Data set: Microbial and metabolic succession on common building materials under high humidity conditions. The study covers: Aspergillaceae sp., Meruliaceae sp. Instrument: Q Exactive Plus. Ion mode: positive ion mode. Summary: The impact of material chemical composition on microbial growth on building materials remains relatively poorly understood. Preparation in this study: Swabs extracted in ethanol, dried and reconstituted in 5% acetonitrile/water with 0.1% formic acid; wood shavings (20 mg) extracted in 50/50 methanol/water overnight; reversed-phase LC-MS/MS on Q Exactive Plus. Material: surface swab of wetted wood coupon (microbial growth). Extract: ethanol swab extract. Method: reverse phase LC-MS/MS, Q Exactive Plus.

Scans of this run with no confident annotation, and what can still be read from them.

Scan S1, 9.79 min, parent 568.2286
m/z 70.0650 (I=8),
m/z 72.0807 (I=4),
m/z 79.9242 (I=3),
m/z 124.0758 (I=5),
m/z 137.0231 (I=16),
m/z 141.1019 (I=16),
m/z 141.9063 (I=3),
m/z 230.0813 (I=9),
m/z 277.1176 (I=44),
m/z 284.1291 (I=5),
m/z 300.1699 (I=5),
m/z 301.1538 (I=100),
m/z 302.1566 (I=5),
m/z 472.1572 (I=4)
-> Fragments with one fitting formula: 141.1019 C7H13N2O+, 124.0758 C7H10NO+, 70.0650 C4H8N+.

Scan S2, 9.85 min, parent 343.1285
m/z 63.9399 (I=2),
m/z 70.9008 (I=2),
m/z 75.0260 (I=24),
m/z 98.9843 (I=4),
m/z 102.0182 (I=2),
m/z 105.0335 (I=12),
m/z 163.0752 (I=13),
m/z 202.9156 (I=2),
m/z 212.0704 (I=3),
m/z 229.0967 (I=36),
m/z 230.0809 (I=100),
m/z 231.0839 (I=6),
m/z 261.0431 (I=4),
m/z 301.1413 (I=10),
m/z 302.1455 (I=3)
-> Ion C18H19N2O5+, likely [M+H]+ of C18H18N2O5; structure open. Estimated probability 0.78.
Possible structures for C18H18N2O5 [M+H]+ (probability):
  Pestalamide B, CC(CC(=O)NC(=O)c1c[nH]c(Cc2ccccc2)cc1=O)C(=O)O, p=0.12
  none of these, p=0.88
Annotated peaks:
  m/z 105.0335 C7H5O+
  m/z 163.0752 C10H11O2+
  m/z 229.0967 C13H13N2O2+
  m/z 230.0809 C13H12NO3+

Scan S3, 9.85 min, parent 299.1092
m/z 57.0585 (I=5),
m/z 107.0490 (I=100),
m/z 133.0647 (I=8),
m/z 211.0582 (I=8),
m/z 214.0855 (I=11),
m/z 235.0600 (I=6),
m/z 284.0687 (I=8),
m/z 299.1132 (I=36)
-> Likely Triethyl citrate, CCOC(=O)CC(O)(CC(=O)OCC)C(=O)OCC (C12H20O7, [M+Na]+). Another ion of the same compound would help confirm this. Estimated probability 0.75.
Annotated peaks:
  m/z 107.0490 C7H7O+
  m/z 133.0647 C9H9O+
  m/z 211.0582 C8H12NaO5+ loss of C4H8O2
  m/z 299.1132 C12H20NaO7+ (precursor)

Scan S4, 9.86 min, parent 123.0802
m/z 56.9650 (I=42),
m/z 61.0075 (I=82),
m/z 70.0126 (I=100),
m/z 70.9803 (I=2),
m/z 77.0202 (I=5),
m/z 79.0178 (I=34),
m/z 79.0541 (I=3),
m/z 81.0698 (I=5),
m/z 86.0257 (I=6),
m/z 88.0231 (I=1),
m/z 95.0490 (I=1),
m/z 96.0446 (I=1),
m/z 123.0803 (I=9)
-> Ion C8H11O+, likely [M+H]+ of C8H10O; structure open. Much of the strong signal is not assigned to this ion.

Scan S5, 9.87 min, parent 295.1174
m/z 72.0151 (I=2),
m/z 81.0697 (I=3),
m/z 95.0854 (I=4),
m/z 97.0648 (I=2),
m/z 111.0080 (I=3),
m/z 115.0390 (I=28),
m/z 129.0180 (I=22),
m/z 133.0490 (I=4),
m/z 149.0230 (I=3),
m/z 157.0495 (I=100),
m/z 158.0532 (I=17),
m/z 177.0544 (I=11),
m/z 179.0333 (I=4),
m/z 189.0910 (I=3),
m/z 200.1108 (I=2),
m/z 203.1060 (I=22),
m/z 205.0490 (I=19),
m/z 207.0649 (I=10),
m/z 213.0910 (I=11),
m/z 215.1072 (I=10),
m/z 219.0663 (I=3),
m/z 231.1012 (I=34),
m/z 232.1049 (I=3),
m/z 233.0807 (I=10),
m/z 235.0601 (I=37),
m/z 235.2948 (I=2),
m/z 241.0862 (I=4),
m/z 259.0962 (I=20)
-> [M+H]+ of C15H18O6; probably 3-(2,4-dihydroxypentyl)-8-hydroxy-6-methoxyisochromen-1-one, COc1cc(O)c2c(=O)oc(CC(O)CC(C)O)cc2c1 or a near isomer. Estimated probability 0.70.
Possible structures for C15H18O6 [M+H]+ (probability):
  3-(2,4-dihydroxypentyl)-8-hydroxy-6-methoxyisochromen-1-one, COc1cc(O)c2c(=O)oc(CC(O)CC(C)O)cc2c1, p=0.27
  none of these, p=0.73
Annotated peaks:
  m/z 115.0390 C5H7O3+
  m/z 129.0180 C5H5O4+
  m/z 157.0495 C7H9O4+
  m/z 177.0544 C10H9O3+
  m/z 203.1060 C13H15O2+ loss of C2H4O4
  m/z 205.0490 C11H9O4+ loss of C4H10O2
  m/z 207.0649 C11H11O4+ loss of C4H8O2
  m/z 213.0910 C14H13O2+ loss of CH6O4
  m/z 215.1072 C14H15O2+ loss of CH4O4
  m/z 231.1012 C14H15O3+ loss of CH2O2 + H2O
  m/z 233.0807 C13H13O4+ loss of C2H6O2
  m/z 235.0601 C12H11O5+ loss of C3H8O
  m/z 259.0962 C15H15O4+ loss of 2 H2O

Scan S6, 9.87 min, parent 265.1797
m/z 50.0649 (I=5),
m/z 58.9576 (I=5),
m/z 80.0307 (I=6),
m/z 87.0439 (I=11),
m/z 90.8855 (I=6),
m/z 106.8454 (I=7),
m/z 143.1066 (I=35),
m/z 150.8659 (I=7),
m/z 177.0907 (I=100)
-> Ion formula probably C16H25O3+. Estimated probability 0.76.
Annotated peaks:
  m/z 87.0439 C4H7O2+
  m/z 143.1066 C8H15O2+
  m/z 177.0907 C11H13O2+ loss of C5H12O

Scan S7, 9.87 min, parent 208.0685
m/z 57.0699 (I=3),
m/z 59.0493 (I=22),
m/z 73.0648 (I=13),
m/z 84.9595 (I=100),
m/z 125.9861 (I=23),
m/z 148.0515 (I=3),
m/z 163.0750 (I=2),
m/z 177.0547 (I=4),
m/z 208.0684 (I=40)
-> Ion formula probably C11H11O4+. The selected precursor is its M+1 isotope peak.

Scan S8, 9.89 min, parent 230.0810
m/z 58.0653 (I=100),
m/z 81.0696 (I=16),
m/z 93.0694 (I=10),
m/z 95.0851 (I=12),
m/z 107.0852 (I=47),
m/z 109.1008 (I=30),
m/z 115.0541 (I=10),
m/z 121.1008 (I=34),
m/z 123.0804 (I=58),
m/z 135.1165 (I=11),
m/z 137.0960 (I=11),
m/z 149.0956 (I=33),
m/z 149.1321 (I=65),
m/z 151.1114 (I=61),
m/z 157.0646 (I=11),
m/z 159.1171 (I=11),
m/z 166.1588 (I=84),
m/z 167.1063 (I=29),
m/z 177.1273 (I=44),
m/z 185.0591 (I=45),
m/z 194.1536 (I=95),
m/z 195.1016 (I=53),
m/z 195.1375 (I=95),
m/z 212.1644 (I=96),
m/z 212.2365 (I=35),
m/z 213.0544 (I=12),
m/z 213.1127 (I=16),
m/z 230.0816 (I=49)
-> Ion formula probably C13H12NO3+.

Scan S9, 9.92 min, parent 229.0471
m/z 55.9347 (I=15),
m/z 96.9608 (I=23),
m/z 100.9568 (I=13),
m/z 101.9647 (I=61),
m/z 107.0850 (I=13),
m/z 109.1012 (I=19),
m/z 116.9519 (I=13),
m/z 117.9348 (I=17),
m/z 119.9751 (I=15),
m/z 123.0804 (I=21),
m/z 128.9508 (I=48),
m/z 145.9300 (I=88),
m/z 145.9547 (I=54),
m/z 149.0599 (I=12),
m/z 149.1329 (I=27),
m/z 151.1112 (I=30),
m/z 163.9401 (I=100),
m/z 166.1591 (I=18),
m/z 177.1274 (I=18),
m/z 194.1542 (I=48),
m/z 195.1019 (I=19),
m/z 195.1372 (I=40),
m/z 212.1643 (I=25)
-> Ion formula probably C11H10NaO4+. Another ion of the same compound would help confirm this. Much of the strong signal is not assigned to this ion.

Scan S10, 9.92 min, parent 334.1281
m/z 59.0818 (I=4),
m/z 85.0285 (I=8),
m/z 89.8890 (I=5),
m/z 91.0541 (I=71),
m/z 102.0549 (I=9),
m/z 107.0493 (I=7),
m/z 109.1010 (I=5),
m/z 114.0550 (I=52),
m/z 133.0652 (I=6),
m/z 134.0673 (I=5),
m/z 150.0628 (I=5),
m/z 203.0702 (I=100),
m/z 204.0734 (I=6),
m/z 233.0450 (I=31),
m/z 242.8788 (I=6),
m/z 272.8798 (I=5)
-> Ion formula probably C17H20NO6+. Estimated probability 0.78.
Annotated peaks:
  m/z 85.0285 C4H5O2+
  m/z 91.0541 C7H7+
  m/z 102.0549 C4H8NO2+
  m/z 107.0493 C7H7O+
  m/z 109.1010 C8H13+
  m/z 114.0550 C5H8NO2+
  m/z 133.0652 C9H9O+
  m/z 203.0702 C12H11O3+
  m/z 233.0450 C12H9O5+

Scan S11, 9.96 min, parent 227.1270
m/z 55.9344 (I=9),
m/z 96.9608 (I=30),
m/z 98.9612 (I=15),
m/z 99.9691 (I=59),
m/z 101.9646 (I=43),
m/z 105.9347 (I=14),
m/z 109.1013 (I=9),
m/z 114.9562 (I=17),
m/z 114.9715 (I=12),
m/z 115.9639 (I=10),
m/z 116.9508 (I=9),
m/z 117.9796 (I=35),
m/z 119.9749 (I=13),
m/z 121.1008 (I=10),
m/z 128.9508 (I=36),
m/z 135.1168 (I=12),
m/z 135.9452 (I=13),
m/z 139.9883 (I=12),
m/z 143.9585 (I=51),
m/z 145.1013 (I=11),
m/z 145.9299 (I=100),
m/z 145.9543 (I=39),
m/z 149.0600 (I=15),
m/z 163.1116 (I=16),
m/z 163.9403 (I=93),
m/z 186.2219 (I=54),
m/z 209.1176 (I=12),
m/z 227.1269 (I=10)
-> Likely inorganic or metal-containing ion. Estimated probability 0.80.

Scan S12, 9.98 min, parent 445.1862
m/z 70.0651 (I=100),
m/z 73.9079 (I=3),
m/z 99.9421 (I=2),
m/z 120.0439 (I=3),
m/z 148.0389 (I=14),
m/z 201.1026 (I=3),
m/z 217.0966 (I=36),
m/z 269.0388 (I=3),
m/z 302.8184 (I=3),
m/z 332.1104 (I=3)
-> Ion C25H25N4O4+, likely [M+H]+ of C25H24N4O4; structure open. Estimated probability 0.77.
Possible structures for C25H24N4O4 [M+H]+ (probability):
  Psychrophilin E, CC(=O)NC1Cc2cn(c3ccccc23)C(=O)c2ccccc2N=C(O)C2CCCN2C1=O, p=0.49
  none of these, p=0.51
Annotated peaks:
  m/z 70.0651 C4H8N+
  m/z 148.0389 C8H6NO2+
  m/z 217.0966 C12H13N2O2+

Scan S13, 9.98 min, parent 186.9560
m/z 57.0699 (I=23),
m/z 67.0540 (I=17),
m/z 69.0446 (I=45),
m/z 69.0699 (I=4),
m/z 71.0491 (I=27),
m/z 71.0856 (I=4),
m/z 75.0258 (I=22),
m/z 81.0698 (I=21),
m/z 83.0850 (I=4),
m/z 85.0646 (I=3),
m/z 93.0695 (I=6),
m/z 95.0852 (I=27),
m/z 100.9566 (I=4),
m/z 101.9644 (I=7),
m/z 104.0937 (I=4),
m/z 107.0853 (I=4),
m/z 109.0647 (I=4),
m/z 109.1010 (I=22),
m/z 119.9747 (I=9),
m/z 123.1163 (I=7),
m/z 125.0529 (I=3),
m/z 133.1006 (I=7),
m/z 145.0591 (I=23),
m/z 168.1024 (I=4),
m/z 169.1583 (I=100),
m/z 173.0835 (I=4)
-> Unknown.

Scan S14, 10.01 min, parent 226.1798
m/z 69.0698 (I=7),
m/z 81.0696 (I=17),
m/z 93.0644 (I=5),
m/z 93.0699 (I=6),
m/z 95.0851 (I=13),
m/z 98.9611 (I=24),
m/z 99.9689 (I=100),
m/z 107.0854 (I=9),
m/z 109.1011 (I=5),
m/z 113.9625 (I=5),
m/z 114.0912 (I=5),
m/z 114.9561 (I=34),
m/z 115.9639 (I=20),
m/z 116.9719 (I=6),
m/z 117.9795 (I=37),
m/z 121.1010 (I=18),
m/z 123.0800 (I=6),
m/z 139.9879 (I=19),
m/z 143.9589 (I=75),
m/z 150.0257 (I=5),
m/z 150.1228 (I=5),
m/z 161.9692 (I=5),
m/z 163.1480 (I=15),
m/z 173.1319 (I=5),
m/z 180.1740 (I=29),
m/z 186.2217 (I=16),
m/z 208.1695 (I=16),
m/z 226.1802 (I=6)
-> Composition C13H24NO2+; not identified further. Much of the strong signal is not assigned to this ion.

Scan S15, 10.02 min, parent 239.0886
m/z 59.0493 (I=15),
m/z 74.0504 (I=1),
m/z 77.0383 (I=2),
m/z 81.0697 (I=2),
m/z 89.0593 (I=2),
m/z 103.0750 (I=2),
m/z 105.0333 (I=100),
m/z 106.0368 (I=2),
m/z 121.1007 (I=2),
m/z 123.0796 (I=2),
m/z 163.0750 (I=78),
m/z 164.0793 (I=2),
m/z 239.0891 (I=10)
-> Tentatively Lactone G (AA-DEG), O=C1CCCCC(=O)OCCOCCO1 (C10H16O5, [M+Na]+). Another ion of the same compound would help confirm this. Estimated probability 0.58.
Annotated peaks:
  m/z 59.0493 C3H7O+
  m/z 105.0333 C7H5O+
  m/z 163.0750 C10H11O2+ loss of H5NaO3
  m/z 239.0891 C10H16NaO5+ (precursor)

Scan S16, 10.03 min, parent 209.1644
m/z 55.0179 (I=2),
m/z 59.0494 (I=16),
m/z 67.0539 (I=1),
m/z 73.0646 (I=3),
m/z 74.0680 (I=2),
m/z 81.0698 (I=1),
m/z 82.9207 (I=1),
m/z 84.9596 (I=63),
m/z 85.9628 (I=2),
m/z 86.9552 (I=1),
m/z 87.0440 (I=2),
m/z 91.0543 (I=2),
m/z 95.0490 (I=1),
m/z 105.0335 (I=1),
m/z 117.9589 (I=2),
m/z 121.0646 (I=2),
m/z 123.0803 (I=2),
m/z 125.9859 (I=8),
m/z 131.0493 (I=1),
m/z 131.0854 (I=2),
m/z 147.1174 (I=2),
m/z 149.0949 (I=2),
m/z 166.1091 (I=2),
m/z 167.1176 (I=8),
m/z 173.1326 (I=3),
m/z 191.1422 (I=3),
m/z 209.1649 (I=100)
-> Ion formula probably C12H21N2O+. This scan alone may not settle the call.

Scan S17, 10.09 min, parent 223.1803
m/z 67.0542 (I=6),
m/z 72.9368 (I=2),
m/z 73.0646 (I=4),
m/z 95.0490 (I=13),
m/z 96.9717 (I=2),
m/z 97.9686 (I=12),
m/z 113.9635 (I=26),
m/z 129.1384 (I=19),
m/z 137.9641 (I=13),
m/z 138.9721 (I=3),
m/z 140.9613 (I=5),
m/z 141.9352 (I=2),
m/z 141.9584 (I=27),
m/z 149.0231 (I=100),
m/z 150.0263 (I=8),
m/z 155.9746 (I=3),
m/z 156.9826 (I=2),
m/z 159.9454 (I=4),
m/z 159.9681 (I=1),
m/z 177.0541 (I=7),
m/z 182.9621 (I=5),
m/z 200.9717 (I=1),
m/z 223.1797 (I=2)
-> Ion formula probably C13H23N2O+. The call may need more than this one scan. Much of the strong signal is not assigned to this ion.

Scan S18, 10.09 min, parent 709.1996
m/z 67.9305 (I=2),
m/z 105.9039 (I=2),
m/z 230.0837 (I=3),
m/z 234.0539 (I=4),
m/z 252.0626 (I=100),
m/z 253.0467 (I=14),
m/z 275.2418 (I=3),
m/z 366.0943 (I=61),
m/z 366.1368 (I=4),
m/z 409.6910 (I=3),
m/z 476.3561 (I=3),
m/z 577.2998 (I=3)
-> Ion formula probably C36H34N2NaO12+. Estimated probability 0.78.
Annotated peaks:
  m/z 234.0539 C15H8NO2+
  m/z 252.0626 C13H11NNaO3+
  m/z 253.0467 C13H10NaO4+
  m/z 366.0943 C18H17NNaO6+

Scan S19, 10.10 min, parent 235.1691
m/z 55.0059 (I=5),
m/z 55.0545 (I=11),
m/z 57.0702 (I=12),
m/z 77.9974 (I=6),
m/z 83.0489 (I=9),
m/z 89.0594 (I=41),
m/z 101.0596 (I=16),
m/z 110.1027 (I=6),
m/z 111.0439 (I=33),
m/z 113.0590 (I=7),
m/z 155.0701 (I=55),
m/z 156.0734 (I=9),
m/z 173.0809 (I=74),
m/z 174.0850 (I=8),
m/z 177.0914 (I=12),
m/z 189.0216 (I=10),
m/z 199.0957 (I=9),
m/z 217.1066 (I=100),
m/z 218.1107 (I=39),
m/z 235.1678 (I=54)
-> Composition C15H23O2+; not identified further. This scan alone may not settle the call. Much of the strong signal is not assigned to this ion.
